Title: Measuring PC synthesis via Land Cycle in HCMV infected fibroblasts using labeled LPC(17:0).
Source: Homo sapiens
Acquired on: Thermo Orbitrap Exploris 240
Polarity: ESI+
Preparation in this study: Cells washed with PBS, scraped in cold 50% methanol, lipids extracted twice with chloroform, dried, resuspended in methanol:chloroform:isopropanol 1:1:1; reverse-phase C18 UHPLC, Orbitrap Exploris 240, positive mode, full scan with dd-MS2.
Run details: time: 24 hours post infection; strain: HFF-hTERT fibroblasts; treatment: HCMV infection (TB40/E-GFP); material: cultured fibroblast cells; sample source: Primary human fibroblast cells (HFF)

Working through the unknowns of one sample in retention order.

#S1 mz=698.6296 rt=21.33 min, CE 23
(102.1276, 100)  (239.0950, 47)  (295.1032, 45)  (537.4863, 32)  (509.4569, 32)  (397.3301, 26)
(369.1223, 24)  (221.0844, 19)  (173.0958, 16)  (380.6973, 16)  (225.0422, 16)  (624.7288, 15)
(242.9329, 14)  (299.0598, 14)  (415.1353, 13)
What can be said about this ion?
The ion is C42H84NO6+.

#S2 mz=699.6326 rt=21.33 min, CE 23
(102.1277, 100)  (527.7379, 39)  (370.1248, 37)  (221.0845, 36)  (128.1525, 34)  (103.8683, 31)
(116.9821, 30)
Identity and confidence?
Ion formula probably C42H84NO6+. What was isolated is the M+1 isotope of that ion.

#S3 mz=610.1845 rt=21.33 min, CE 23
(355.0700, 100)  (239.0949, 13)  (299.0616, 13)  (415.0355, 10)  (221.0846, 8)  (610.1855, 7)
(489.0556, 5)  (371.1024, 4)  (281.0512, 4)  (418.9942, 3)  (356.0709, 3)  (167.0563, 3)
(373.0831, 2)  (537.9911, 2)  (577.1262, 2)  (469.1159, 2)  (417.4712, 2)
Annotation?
Likely siloxane background ion. (p = 0.95)

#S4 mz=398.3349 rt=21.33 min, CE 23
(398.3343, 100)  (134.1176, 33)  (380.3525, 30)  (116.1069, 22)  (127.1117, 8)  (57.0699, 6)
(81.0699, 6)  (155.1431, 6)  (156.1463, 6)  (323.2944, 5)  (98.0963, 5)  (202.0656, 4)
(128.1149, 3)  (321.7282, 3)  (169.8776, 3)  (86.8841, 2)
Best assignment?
The ion is C24H45O4+. What was isolated is the M+1 isotope of that ion. The spectrum may be mixed.

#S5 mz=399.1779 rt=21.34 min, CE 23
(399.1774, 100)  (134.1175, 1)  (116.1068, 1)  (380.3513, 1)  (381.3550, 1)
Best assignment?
Ion formula probably C21H28NaO6+. This ion alone may not settle the call.

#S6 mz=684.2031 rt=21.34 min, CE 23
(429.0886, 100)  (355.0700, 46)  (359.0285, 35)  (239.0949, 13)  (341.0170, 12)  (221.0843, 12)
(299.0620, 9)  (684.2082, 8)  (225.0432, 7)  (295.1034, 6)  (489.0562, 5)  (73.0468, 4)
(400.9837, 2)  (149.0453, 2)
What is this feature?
Likely siloxane background ion. (p = 0.95)

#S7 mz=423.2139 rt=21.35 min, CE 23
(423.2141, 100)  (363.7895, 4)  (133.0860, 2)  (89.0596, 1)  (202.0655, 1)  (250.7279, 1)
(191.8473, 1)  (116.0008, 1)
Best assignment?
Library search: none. No confident formula.

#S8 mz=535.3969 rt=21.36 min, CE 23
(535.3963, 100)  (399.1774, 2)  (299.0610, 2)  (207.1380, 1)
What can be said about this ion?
Likely siloxane background ion. This scan alone may not settle the call. (p = 0.93)
